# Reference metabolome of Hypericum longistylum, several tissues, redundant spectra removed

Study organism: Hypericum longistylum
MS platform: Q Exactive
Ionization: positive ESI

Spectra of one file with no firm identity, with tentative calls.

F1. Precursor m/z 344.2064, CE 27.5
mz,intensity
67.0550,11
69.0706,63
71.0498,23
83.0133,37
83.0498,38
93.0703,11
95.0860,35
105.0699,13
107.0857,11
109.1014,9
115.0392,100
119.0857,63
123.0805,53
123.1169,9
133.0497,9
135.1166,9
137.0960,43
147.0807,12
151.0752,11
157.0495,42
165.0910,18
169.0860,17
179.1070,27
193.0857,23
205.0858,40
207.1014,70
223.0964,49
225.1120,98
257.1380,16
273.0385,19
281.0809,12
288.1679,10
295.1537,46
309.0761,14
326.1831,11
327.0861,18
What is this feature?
Ion formula probably C17H30NO6+. Confidence 0.82.
Fragment ions: m/z 295.1537 C16H23O5+ (CH7NO lost) | m/z 257.1380 C13H21O5+ (C4H9NO lost) | m/z 225.1120 C12H17O4+ | m/z 179.1070 C11H15O2+ | m/z 169.0860 C9H13O3+ | m/z 165.0910 C10H13O2+ | m/z 157.0495 C7H9O4+ | m/z 151.0752 C9H11O2+ | m/z 147.0807 C10H11O+ | m/z 137.0960 C9H13O+ | m/z 135.1166 C10H15+ | m/z 133.0497 C5H9O4+ | m/z 123.1169 C9H15+ | m/z 123.0805 C8H11O+ | m/z 119.0857 C9H11+ | m/z 115.0392 C5H7O3+ | m/z 109.1014 C8H13+ | m/z 107.0857 C8H11+ | m/z 105.0699 C8H9+ | m/z 95.0860 C7H11+ | m/z 93.0703 C7H9+ | m/z 83.0498 C5H7O+ | m/z 83.0133 C4H3O2+ | m/z 71.0498 C4H7O+ | m/z 69.0706 C5H9+ | m/z 67.0550 C5H7+

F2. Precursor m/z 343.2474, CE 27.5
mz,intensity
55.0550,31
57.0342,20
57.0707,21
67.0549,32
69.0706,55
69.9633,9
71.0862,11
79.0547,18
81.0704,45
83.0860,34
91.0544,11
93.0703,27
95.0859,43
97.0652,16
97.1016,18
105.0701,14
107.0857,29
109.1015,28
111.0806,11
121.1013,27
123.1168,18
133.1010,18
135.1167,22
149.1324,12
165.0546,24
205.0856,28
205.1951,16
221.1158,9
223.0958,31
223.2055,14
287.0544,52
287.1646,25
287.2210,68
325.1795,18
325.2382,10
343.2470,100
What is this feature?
C19H35O5+; most likely C19H34O5 as [M+H]+. No structure assigned. Confidence 0.77.
Fragment ions: m/z 343.2470 C19H35O5+ (precursor) | m/z 325.2382 C19H33O4+ (H2O lost) | m/z 287.2210 C16H31O4+ (C3H4O lost) | m/z 223.2055 C15H27O+ | m/z 205.1951 C15H25+ | m/z 165.0546 C9H9O3+ | m/z 149.1324 C11H17+ | m/z 135.1167 C10H15+ | m/z 133.1010 C10H13+ | m/z 123.1168 C9H15+ | m/z 121.1013 C9H13+ | m/z 111.0806 C7H11O+ | m/z 109.1015 C8H13+ | m/z 107.0857 C8H11+ | m/z 105.0701 C8H9+ | m/z 97.1016 C7H13+ | m/z 97.0652 C6H9O+ | m/z 95.0859 C7H11+ | m/z 93.0703 C7H9+ | m/z 91.0544 C7H7+ | m/z 83.0860 C6H11+ | m/z 81.0704 C6H9+ | m/z 79.0547 C6H7+ | m/z 71.0862 C5H11+ | m/z 69.0706 C5H9+ | m/z 67.0549 C5H7+ | m/z 57.0707 C4H9+ | m/z 57.0342 C3H5O+ | m/z 55.0550 C4H7+

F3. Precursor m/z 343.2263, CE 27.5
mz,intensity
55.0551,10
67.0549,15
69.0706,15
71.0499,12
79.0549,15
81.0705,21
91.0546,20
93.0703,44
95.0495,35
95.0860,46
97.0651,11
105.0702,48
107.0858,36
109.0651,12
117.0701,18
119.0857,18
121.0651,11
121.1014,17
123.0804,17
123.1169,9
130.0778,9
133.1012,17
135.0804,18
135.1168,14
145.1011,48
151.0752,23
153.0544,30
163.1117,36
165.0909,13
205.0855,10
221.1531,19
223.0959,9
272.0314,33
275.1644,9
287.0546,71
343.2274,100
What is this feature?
The ion is C22H31O3+. Confidence 1.00.
Fragment ions: m/z 343.2274 C22H31O3+ (precursor) | m/z 275.1644 C17H23O3+ (C5H8 lost) | m/z 221.1531 C14H21O2+ | m/z 205.0855 C12H13O3+ | m/z 165.0909 C10H13O2+ | m/z 163.1117 C11H15O+ | m/z 153.0544 C8H9O3+ | m/z 151.0752 C9H11O2+ | m/z 145.1011 C11H13+ | m/z 135.1168 C10H15+ | m/z 135.0804 C9H11O+ | m/z 133.1012 C10H13+ | m/z 130.0778 C10H10+• | m/z 123.1169 C9H15+ | m/z 123.0804 C8H11O+ | m/z 121.1014 C9H13+ | m/z 121.0651 C8H9O+ | m/z 119.0857 C9H11+ | m/z 117.0701 C9H9+ | m/z 109.0651 C7H9O+ | m/z 107.0858 C8H11+ | m/z 105.0702 C8H9+ | m/z 97.0651 C6H9O+ | m/z 95.0860 C7H11+ | m/z 95.0495 C6H7O+ | m/z 93.0703 C7H9+ | m/z 91.0546 C7H7+ | m/z 81.0705 C6H9+ | m/z 79.0549 C6H7+ | m/z 71.0499 C4H7O+ | m/z 69.0706 C5H9+ | m/z 67.0549 C5H7+ | m/z 55.0551 C4H7+

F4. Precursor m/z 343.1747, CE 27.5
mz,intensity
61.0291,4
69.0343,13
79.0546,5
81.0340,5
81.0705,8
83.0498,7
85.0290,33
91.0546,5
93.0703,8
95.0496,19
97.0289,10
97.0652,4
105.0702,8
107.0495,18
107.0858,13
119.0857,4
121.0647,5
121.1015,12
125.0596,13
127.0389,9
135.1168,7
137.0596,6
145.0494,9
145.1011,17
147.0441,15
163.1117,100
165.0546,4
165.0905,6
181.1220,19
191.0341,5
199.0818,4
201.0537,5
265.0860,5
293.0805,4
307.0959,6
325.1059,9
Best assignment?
C17H27O7+; most likely C17H26O7 as [M+H]+. No structure assigned. Confidence 0.74.
Fragment ions: m/z 199.0818 C6H15O7+ | m/z 181.1220 C11H17O2+ | m/z 165.0905 C10H13O2+ | m/z 165.0546 C9H9O3+ | m/z 163.1117 C11H15O+ | m/z 147.0441 C9H7O2+ | m/z 145.1011 C11H13+ | m/z 145.0494 C6H9O4+ | m/z 137.0596 C8H9O2+ | m/z 135.1168 C10H15+ | m/z 127.0389 C6H7O3+ | m/z 125.0596 C7H9O2+ | m/z 121.1015 C9H13+ | m/z 121.0647 C8H9O+ | m/z 119.0857 C9H11+ | m/z 107.0858 C8H11+ | m/z 107.0495 C7H7O+ | m/z 105.0702 C8H9+ | m/z 97.0652 C6H9O+ | m/z 97.0289 C5H5O2+ | m/z 95.0496 C6H7O+ | m/z 93.0703 C7H9+ | m/z 91.0546 C7H7+ | m/z 85.0290 C4H5O2+ | m/z 83.0498 C5H7O+ | m/z 81.0705 C6H9+ | m/z 81.0340 C5H5O+ | m/z 79.0546 C6H7+ | m/z 69.0343 C4H5O+ | m/z 61.0291 C2H5O2+
Structure candidates for C17H26O7 [M+H]+, most likely first: Jasmolone glucoside, CCC=CCC1=C(C)C(OC2OC(CO)C(O)C(O)C2O)CC1=O, p=13% | other, p=87%

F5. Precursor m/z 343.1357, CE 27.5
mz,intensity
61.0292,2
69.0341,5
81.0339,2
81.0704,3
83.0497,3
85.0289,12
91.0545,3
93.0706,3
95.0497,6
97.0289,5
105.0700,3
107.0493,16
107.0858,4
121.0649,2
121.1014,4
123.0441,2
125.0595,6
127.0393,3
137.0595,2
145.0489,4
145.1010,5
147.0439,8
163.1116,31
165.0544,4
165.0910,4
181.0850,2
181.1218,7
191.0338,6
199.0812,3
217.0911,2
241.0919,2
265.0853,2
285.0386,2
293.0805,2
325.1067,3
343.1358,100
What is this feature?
Candidate ion formulas, none certain: C14H24NaO8+, score 0.41. Fragments with one fitting formula: 145.1010 C11H13+, 127.0393 C6H7O3+, 123.0441 C7H7O2+, 121.1014 C9H13+, 121.0649 C8H9O+, 107.0858 C8H11+, 107.0493 C7H7O+, 105.0700 C8H9+, 97.0289 C5H5O2+, 95.0497 C6H7O+, 93.0706 C7H9+, 91.0545 C7H7+, 85.0289 C4H5O2+, 83.0497 C5H7O+, 81.0704 C6H9+, 81.0339 C5H5O+, 69.0341 C4H5O+.

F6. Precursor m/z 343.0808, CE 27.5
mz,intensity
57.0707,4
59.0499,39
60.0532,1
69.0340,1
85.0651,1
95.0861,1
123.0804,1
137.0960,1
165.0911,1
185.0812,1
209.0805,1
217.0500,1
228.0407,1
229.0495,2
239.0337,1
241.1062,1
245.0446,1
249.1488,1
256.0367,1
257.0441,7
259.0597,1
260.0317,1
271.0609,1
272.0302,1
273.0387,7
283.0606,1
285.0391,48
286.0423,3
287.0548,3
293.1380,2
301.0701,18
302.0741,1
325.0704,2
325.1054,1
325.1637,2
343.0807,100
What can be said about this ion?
C18H15O7+; most likely C18H14O7 as [M+H]+. No structure assigned. Confidence 0.84.
Fragment ions: m/z 343.0807 C18H15O7+ (precursor) | m/z 301.0701 C16H13O6+ (C2H2O lost) | m/z 287.0548 C15H11O6+ (C3H4O lost) | m/z 285.0391 C15H9O6+ (C3H6O lost) | m/z 273.0387 C14H9O6+ (C4H6O lost) | m/z 257.0441 C14H9O5+ (C4H6O2 lost) | m/z 59.0499 C3H7O+

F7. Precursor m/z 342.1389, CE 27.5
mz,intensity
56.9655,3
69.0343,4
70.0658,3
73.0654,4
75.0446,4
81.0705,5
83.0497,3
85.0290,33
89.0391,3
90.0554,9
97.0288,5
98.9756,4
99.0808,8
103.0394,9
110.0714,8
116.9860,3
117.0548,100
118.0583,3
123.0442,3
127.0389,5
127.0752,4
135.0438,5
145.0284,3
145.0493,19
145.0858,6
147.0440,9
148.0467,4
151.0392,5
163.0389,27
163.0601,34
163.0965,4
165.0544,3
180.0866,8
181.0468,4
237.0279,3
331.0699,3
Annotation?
C12H24NO10+; most likely C12H20O10 as [M+NH4]+. No structure assigned. Confidence 0.71.
Fragment ions: m/z 180.0866 C6H14NO5+ | m/z 163.0965 C7H15O4+ | m/z 163.0601 C6H11O5+ | m/z 163.0389 C9H7O3+ | m/z 151.0392 C8H7O3+ | m/z 147.0440 C9H7O2+ | m/z 145.0858 C7H13O3+ | m/z 145.0493 C6H9O4+ | m/z 135.0438 C8H7O2+ | m/z 127.0752 C7H11O2+ | m/z 127.0389 C6H7O3+ | m/z 117.0548 C5H9O3+ | m/z 103.0394 C4H7O3+ | m/z 99.0808 C6H11O+ | m/z 97.0288 C5H5O2+ | m/z 85.0290 C4H5O2+ | m/z 81.0705 C6H9+ | m/z 73.0654 C4H9O+ | m/z 69.0343 C4H5O+

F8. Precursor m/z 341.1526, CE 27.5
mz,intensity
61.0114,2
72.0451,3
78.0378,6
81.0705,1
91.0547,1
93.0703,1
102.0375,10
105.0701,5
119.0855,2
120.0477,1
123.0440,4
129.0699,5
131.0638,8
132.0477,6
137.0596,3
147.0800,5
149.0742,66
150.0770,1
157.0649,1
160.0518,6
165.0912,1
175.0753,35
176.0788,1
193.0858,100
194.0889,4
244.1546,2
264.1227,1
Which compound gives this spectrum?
Candidate ion formulas, none certain: C16H25N2O4S+, score 0.58. Top candidate: [M+H]+ of C16H24N2O4S. If C16H25N2O4S+: assigned ions: 193.0858 C11H13O3+, 175.0753 C11H11O2+, 149.0742 C5H13N2OS+, 147.0800 C10H11O+, 132.0477 C5H10NOS+, 131.0638 C5H11N2S+, 129.0699 C10H9+, 123.0440 C7H7O2+, 105.0701 C8H9+, 102.0375 C4H8NS+, 78.0378 C2H8NS+.

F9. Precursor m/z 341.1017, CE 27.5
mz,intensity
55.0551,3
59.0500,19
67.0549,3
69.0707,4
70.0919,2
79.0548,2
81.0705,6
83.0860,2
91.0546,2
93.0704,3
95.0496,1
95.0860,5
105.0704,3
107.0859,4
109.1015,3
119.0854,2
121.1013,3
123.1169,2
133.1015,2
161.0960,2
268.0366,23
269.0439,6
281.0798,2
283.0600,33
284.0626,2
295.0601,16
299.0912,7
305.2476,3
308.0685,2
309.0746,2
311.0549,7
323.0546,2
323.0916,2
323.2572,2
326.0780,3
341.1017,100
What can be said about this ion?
C19H17O6+; most likely C19H16O6 as [M+H]+. No structure assigned. Confidence 0.86.
Fragment ions: m/z 341.1017 C19H17O6+ (precursor) | m/z 323.0916 C19H15O5+ (H2O lost) | m/z 311.0549 C17H11O6+ (C2H6 lost) | m/z 299.0912 C17H15O5+ (C2H2O lost) | m/z 295.0601 C17H11O5+ (C2H6O lost) | m/z 283.0600 C16H11O5+ (C3H6O lost) | m/z 269.0439 C15H9O5+ (C4H8O lost) | m/z 268.0366 C15H8O5+• | m/z 161.0960 C11H13O+ | m/z 119.0854 C9H11+ | m/z 107.0859 C8H11+ | m/z 105.0704 C8H9+ | m/z 95.0860 C7H11+ | m/z 95.0496 C6H7O+ | m/z 93.0704 C7H9+ | m/z 91.0546 C7H7+ | m/z 81.0705 C6H9+ | m/z 79.0548 C6H7+ | m/z 69.0707 C5H9+ | m/z 67.0549 C5H7+ | m/z 59.0500 C3H7O+ | m/z 55.0551 C4H7+

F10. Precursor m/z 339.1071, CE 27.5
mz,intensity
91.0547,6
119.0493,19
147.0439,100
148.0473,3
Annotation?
Tentatively O=C(C=Cc1ccc(O)cc1)OC1CC(O)(C(=O)O)CC(O)C1O (C16H18O8, [M+H]+). Confidence 0.51.
Fragment ions: m/z 147.0439 C9H7O2+ | m/z 119.0493 C8H7O+ | m/z 91.0547 C7H7+
Structure candidates for C16H18O8 [M+H]+, most likely first: O=C(C=Cc1ccc(O)cc1)OC1CC(O)(C(=O)O)CC(O)C1O, p=51% | 4-P-Coumaroylquinic acid, O=C(C=Cc1ccc(O)cc1)OC1C(O)CC(O)(C(=O)O)CC1O, p=12% | other, p=37%

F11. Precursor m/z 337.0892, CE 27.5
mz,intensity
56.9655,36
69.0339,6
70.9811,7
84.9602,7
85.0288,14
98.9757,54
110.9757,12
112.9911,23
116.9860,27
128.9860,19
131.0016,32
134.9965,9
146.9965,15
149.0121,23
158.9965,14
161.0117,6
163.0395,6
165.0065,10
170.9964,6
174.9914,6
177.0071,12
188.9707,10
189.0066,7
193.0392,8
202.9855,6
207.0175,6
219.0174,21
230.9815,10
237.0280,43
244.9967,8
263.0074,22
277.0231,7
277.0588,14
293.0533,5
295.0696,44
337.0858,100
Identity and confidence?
Likely calcium adduct ion: CaC8H22N2O8Na+. Confidence 0.64.

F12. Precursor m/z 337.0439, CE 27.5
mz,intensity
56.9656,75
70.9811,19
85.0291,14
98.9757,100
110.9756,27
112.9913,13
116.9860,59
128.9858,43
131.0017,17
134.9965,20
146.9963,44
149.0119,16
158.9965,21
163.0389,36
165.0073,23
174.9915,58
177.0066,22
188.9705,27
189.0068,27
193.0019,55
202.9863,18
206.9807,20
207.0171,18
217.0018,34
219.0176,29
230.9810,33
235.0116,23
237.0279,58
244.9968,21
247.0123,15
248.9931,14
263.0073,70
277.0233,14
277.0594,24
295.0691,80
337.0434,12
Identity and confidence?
Likely calcium adduct ion: CaC10H17O10+. Confidence 0.92.

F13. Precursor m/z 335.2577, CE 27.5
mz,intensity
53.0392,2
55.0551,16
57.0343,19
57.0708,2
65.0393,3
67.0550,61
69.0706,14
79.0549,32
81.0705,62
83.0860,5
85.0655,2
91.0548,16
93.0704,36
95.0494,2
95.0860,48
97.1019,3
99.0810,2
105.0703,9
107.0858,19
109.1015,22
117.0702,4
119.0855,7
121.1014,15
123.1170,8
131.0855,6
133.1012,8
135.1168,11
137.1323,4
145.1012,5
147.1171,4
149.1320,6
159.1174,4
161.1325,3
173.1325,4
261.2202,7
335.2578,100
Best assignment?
A weak lead: MG 18:3, C21H36O4, [M+H-H2O]+. Confidence 0.60.
Fragment ions: m/z 335.2578 C21H35O3+ (precursor) | m/z 173.1325 C13H17+ | m/z 161.1325 C12H17+ | m/z 159.1174 C12H15+ | m/z 149.1320 C11H17+ | m/z 147.1171 C11H15+ | m/z 145.1012 C11H13+ | m/z 137.1323 C10H17+ | m/z 135.1168 C10H15+ | m/z 133.1012 C10H13+ | m/z 131.0855 C10H11+ | m/z 123.1170 C9H15+ | m/z 121.1014 C9H13+ | m/z 119.0855 C9H11+ | m/z 117.0702 C9H9+ | m/z 109.1015 C8H13+ | m/z 107.0858 C8H11+ | m/z 105.0703 C8H9+ | m/z 97.1019 C7H13+ | m/z 95.0860 C7H11+ | m/z 95.0494 C6H7O+ | m/z 93.0704 C7H9+ | m/z 91.0548 C7H7+ | m/z 83.0860 C6H11+ | m/z 81.0705 C6H9+ | m/z 79.0549 C6H7+ | m/z 69.0706 C5H9+ | m/z 67.0550 C5H7+ | m/z 65.0393 C5H5+ | m/z 57.0343 C3H5O+ | m/z 55.0551 C4H7+

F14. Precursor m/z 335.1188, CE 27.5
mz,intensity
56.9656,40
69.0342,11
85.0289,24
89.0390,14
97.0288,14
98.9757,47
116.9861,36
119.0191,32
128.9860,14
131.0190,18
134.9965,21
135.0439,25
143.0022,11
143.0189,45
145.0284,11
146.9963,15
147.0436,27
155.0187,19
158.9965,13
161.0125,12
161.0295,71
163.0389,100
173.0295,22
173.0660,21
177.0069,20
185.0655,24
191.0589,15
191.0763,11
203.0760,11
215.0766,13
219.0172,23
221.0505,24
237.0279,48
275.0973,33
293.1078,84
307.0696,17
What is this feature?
Precursor loses C2H2O to 293.1078, C2H4O2 to 275.0973, C5H8O4 to 203.0760, C6H10O5 to 173.0660. Fragments with one fitting formula: 97.0288 C5H5O2+, 89.0390 C7H5+, 85.0289 C4H5O2+, 69.0342 C4H5O+.

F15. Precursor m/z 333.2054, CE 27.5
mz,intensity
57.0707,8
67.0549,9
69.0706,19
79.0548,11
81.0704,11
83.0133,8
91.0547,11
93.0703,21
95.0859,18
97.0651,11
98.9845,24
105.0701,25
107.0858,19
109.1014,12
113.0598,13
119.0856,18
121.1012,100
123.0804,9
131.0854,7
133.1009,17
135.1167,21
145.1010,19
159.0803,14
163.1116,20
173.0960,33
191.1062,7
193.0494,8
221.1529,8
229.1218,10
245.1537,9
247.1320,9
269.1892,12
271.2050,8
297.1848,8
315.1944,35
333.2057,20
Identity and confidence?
C20H29O4+; most likely C20H28O4 as [M+H]+. No structure assigned. Confidence 0.81.
Fragment ions: m/z 333.2057 C20H29O4+ (precursor) | m/z 297.1848 C20H25O2+ (2 H2O lost) | m/z 271.2050 C19H27O+ (CH2O3 lost) | m/z 269.1892 C19H25O+ (CH2O2 + H2O lost) | m/z 245.1537 C16H21O2+ (C4H8O2 lost) | m/z 229.1218 C15H17O2+ | m/z 193.0494 C10H9O4+ | m/z 191.1062 C12H15O2+ | m/z 173.0960 C12H13O+ | m/z 163.1116 C11H15O+ | m/z 159.0803 C11H11O+ | m/z 145.1010 C11H13+ | m/z 135.1167 C10H15+ | m/z 133.1009 C10H13+ | m/z 131.0854 C10H11+ | m/z 123.0804 C8H11O+ | m/z 121.1012 C9H13+ | m/z 119.0856 C9H11+ | m/z 113.0598 C6H9O2+ | m/z 109.1014 C8H13+ | m/z 107.0858 C8H11+ | m/z 105.0701 C8H9+ | m/z 97.0651 C6H9O+ | m/z 95.0859 C7H11+ | m/z 93.0703 C7H9+ | m/z 91.0547 C7H7+ | m/z 83.0133 C4H3O2+ | m/z 81.0704 C6H9+ | m/z 79.0548 C6H7+ | m/z 69.0706 C5H9+ | m/z 67.0549 C5H7+ | m/z 57.0707 C4H9+

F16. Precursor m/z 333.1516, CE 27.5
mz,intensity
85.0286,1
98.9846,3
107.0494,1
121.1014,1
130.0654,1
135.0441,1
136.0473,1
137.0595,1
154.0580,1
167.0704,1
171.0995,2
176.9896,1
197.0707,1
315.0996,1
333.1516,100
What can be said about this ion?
Precursor loses C6H10O5 to 171.0995. Fragments with one fitting formula: 130.0654 C9H8N+, 121.1014 C9H13+, 107.0494 C7H7O+, 85.0286 C4H5O2+. Commonly read as 130.0654 (indole methylene), though other structures fit.
